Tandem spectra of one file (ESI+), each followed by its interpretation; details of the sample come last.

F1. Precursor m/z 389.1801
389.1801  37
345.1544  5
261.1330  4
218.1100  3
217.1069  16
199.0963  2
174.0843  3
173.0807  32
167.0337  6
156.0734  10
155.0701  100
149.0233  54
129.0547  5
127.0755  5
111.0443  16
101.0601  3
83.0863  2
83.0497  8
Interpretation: [M+H]+ of C18H28O9; best candidate, uncertain: 1,4,7,14,17-pentaoxacyclotricosane-8,13,18,23-tetrone, O=C1CCCCC(=O)OCCOC(=O)CCCCC(=O)OCCOCCO1. Retention time: 0.0 min.
Peak formulas, by exact mass: 389.1801: C18H29O9+ (precursor); 345.1544: C16H25O8+ (loss of C2H4O); 217.1069: C10H17O5+ (loss of C8H12O4); 173.0807: C8H13O4+; 167.0337: C8H7O4+; 149.0233: C8H5O3+; 129.0547: C6H9O3+; 127.0755: C7H11O2+; 111.0443: C6H7O2+; 83.0497: C5H7O+
Possible structures for C18H28O9 [M+H]+ (probability): 1,4,7,14,17-pentaoxacyclotricosane-8,13,18,23-tetrone, O=C1CCCCC(=O)OCCOC(=O)CCCCC(=O)OCCOCCO1, p=0.65; none of these, p=0.35

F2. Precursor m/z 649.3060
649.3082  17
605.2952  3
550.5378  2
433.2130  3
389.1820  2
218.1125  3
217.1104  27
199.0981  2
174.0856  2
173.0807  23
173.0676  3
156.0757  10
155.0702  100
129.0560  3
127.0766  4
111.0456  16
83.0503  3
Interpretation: Ion formula probably C30H49O15+. Retention time: 0.1 min.
Peak formulas, by exact mass: 649.3082: C30H49O15+ (precursor); 173.0807: C8H13O4+; 111.0456: C6H7O2+
Possible structures for C30H48O15 [M+H]+ (probability): O=C1CCCCC(=O)OCCOCCOC(=O)CCCCC(=O)OCCOCCOC(=O)CCCCC(=O)OCCOCCO1 (in silico), p=0.22; none of these, p=0.78

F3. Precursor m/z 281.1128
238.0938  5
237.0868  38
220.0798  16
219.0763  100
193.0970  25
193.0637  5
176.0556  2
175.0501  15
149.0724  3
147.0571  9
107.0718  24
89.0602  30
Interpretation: Formula candidates: C13H17N2O5+ 0.70. The first would be C13H16N2O5 as [M+H]+. Under C13H17N2O5+: peaks explained: 237.0868 C11H13N2O4+, 219.0763 C11H11N2O3+, 193.0970 C10H13N2O2+, 175.0501 C9H7N2O2+, 147.0571 C8H7N2O+, 107.0718 C4H11O3+, 89.0602 C4H9O2+. Retention time: 0.1 min.

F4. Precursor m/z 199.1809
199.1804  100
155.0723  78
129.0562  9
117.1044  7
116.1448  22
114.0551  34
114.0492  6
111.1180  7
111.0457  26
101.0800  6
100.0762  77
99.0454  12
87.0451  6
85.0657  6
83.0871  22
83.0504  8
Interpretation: Ion formula probably C11H23N2O+. A better scan would help confirm this. Retention time: 0.1 min.

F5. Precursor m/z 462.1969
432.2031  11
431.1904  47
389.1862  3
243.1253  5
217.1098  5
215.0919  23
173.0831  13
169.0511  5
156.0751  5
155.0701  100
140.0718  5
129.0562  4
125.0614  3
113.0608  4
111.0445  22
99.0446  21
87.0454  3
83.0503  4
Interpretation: Formula candidates: C20H32NO11+ 0.50. Retention time: 0.1 min.

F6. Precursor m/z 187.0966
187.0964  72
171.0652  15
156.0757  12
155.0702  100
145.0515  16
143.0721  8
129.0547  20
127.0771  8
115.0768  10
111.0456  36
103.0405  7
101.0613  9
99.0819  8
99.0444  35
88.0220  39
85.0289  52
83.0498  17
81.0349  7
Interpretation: Ion C9H15O4+, likely [M+H]+ of C9H14O4; structure open. Retention time: 0.1 min.
Peak formulas, by exact mass: 187.0964: C9H15O4+ (precursor); 171.0652: C8H11O4+ (loss of CH4); 145.0515: C6H9O4+ (loss of C3H6); 143.0721: C7H11O3+ (loss of C2H4O); 129.0547: C6H9O3+ (loss of C3H6O); 127.0771: C7H11O2+ (loss of C2H4O2); 115.0768: C6H11O2+ (loss of C3H4O2); 111.0456: C6H7O2+ (loss of C3H8O2); 103.0405: C4H7O3+ (loss of C5H8O); 101.0613: C5H9O2+ (loss of C4H6O2); 99.0819: C6H11O+ (loss of C3H4O3); 99.0444: C5H7O2+ (loss of C4H8O2); 85.0289: C4H5O2+ (loss of C5H10O2); 83.0498: C5H7O+ (loss of C4H8O3); 81.0349: C5H5O+ (loss of C4H10O3)
Possible structures for C9H14O4 [M+H]+ (probability): 4-(1-methoxyethoxy)-2,5-dimethylfuran-3-one, COC(C)OC1=C(C)OC(C)C1=O, p=0.16; none of these, p=0.84

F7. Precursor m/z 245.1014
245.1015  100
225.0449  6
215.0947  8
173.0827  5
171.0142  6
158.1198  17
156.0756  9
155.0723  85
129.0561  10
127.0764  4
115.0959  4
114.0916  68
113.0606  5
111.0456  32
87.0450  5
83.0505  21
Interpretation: Ion formula probably C10H14N4NaO2+. Retention time: 0.1 min.
Peak formulas, by exact mass: 245.1015: C10H14N4NaO2+ (precursor); 173.0827: C9H9N4+ (loss of CH5NaO2); 127.0764: C7H11O2+ (loss of C3H3N4Na); 114.0916: C6H12NO+ (loss of C4H2N3NaO); 113.0606: C6H9O2+ (loss of C4H5N4Na); 111.0456: C6H7O2+ (loss of C4H7N4Na); 87.0450: C4H7O2+ (loss of C6H7N4Na); 83.0505: C5H7O+ (loss of C5H7N4NaO)

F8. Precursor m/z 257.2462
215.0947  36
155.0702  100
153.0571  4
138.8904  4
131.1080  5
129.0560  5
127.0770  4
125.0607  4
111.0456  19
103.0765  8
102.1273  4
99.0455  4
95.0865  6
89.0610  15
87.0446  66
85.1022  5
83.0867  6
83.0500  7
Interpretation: By mass alone: 89.0610 C4H9O2+, 87.0446 C4H7O2+, 83.0867 C6H11+. Commonly read as 89.0610 (polyethylene glycol unit), though other structures fit. Retention time: 0.1 min.

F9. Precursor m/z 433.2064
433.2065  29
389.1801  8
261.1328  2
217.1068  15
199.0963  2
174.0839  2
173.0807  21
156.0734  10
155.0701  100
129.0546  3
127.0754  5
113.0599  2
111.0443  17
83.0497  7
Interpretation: [M+H]+ of C20H32O10; best candidate, uncertain: 1,4,7,14,17,20-hexaoxacyclohexacosane-8,13,21,26-tetrone, O=C1CCCCC(=O)OCCOCCOC(=O)CCCCC(=O)OCCOCCO1. Class: Carboxylic acids and derivatives. Retention time: 0.1 min.
Peak formulas, by exact mass: 433.2065: C20H33O10+ (precursor); 389.1801: C18H29O9+ (loss of C2H4O); 217.1068: C10H17O5+; 173.0807: C8H13O4+; 127.0754: C7H11O2+; 111.0443: C6H7O2+; 83.0497: C5H7O+
Possible structures for C20H32O10 [M+H]+ (probability): 1,4,7,14,17,20-hexaoxacyclohexacosane-8,13,21,26-tetrone, O=C1CCCCC(=O)OCCOCCOC(=O)CCCCC(=O)OCCOCCO1, p=0.67; none of these, p=0.33

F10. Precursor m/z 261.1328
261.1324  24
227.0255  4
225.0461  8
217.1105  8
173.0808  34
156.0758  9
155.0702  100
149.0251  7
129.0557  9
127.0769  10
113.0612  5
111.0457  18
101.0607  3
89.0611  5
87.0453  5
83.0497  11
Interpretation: Reads as magnesium adduct ion (MgC12H19N3O2+). Retention time: 0.2 min.

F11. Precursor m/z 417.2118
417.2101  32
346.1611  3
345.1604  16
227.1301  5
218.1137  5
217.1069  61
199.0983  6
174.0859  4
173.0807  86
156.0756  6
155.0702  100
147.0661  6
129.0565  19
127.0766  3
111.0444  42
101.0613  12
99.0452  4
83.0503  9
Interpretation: Ion C20H33O9+, likely [M+H]+ of C20H32O9; structure open. Retention time: 0.2 min.
Peak formulas, by exact mass: 417.2101: C20H33O9+ (precursor); 227.1301: C12H19O4+ (loss of C8H14O5); 217.1069: C10H17O5+; 199.0983: C10H15O4+; 173.0807: C8H13O4+; 147.0661: C6H11O4+; 129.0565: C6H9O3+; 111.0444: C6H7O2+; 101.0613: C5H9O2+; 99.0452: C5H7O2+; 83.0503: C5H7O+
Possible structures for C20H32O9 [M+H]+ (probability): O=C1CCCCC(=O)OCCOCCOC(=O)CCCCC(=O)OCCCCO1 (in silico), p=0.12; CC1CCOC(=O)CCCCC(=O)OCCOCCOC(=O)CCCCC(=O)O1 (in silico), p=0.03; none of these, p=0.85

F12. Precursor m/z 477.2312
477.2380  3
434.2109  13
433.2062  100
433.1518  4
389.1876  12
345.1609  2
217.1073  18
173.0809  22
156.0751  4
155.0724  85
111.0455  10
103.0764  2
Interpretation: Ion C22H37O11+, likely [M+H]+ of C22H36O11; structure open. A better scan would help confirm this. Retention time: 0.2 min.
Peak formulas, by exact mass: 477.2380: C22H37O11+ (precursor); 433.2062: C20H33O10+ (loss of C2H4O); 217.1073: C10H17O5+; 173.0809: C8H13O4+; 111.0455: C6H7O2+
Possible structures for C22H36O11 [M+H]+ (probability): O=C1CCCCC(=O)OCCOCCOC(=O)CCCCC(=O)OCCOCCOCCO1 (in silico), p=0.14; none of these, p=0.86

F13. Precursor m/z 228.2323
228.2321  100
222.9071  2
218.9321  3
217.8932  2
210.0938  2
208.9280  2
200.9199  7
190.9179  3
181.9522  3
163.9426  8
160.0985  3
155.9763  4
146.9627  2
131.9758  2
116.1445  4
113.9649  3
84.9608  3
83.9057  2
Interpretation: Ion formula probably C14H30NO+. Retention time: 0.2 min.

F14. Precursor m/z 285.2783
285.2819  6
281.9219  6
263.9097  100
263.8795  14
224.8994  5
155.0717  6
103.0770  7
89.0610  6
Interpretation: Composition C18H37O2+; not identified further. A better scan would help confirm this. Much of the strong signal is not assigned to this ion. Retention time: 0.2 min.

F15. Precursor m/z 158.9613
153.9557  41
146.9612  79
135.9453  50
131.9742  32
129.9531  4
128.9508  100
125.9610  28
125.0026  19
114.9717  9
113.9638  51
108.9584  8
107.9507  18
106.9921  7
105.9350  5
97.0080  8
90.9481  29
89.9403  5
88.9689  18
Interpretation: Reads as inorganic or metal-containing ion. Retention time: 0.2 min.

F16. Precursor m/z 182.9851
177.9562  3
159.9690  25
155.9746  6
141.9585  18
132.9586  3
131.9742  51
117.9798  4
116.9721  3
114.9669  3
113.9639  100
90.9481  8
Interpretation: Reads as inorganic or metal-containing ion. Retention time: 0.2 min.

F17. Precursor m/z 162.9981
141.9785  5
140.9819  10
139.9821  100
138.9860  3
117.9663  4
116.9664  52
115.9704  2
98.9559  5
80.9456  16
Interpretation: Reads as inorganic or metal-containing ion. Retention time: 0.2 min.

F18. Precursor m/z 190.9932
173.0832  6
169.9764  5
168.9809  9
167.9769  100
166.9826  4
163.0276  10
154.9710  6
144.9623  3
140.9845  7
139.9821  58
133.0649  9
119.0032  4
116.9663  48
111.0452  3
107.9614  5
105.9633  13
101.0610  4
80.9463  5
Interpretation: Reads as inorganic or metal-containing ion. Retention time: 0.2 min.

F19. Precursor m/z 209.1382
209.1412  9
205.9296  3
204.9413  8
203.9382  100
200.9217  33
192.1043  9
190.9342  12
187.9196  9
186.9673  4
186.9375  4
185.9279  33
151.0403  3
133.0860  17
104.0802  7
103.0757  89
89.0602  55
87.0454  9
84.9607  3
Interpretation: Composition C9H21O5+; not identified further. Retention time: 0.3 min.

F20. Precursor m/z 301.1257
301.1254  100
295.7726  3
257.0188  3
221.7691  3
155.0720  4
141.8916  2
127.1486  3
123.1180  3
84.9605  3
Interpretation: Ion formula probably C12H22NaO7+. A better scan would help confirm this. Retention time: 0.3 min.

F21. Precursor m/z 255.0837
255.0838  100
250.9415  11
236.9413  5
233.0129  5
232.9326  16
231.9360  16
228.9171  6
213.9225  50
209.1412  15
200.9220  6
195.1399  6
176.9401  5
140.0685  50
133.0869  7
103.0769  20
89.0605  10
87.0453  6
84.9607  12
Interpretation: Ion formula probably C10H16NaO6+. Another ion of the same compound would help confirm this. Much of the strong signal is not assigned to this ion. Retention time: 0.3 min.

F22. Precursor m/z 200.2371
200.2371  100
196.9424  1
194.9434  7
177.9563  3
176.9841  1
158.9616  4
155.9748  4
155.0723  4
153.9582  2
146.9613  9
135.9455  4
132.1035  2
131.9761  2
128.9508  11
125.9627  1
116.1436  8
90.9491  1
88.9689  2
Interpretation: Ion formula probably C13H30N+. A better scan would help confirm this. Retention time: 0.3 min.

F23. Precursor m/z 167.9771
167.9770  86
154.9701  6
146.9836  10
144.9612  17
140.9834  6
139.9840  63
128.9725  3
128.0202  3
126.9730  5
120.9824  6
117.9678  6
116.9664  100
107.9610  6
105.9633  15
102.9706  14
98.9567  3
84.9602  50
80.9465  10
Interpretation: Reads as inorganic or metal-containing ion. Retention time: 0.3 min.

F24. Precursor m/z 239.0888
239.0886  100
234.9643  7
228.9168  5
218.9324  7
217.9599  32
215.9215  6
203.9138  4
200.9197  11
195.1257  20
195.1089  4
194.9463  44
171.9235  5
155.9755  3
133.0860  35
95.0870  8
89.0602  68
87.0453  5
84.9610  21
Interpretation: Ion formula probably C10H16NaO5+. Another ion of the same compound would help confirm this. Retention time: 0.3 min.

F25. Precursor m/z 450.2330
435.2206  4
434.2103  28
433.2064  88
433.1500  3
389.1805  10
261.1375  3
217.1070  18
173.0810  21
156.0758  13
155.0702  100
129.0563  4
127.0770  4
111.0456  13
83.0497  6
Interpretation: Likely 1,4,7,14,17,20-hexaoxacyclohexacosane-8,13,21,26-tetrone, O=C1CCCCC(=O)OCCOCCOC(=O)CCCCC(=O)OCCOCCO1 (C20H32O10, [M+NH4]+). Class: Carboxylic acids and derivatives. Retention time: 0.3 min.
Peak formulas, by exact mass: 433.2064: C20H33O10+ (loss of NH3); 389.1805: C18H29O9+ (loss of C2H7NO); 217.1070: C10H17O5+; 173.0810: C8H13O4+; 129.0563: C6H9O3+; 127.0770: C7H11O2+; 111.0456: C6H7O2+; 83.0497: C5H7O+
Possible structures for C20H32O10 [M+NH4]+ (probability): 1,4,7,14,17,20-hexaoxacyclohexacosane-8,13,21,26-tetrone, O=C1CCCCC(=O)OCCOCCOC(=O)CCCCC(=O)OCCOCCO1, p=0.74; none of these, p=0.26

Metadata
Organism or sample type: Homo sapiens
Instrument: Q Exactive
Study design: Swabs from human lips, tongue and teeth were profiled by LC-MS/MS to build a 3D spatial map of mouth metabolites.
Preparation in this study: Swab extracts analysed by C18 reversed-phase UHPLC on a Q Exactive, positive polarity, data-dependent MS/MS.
Material: mouth swab
Method: C18 RP-UHPLC, Q Exactive, positive mode
Title: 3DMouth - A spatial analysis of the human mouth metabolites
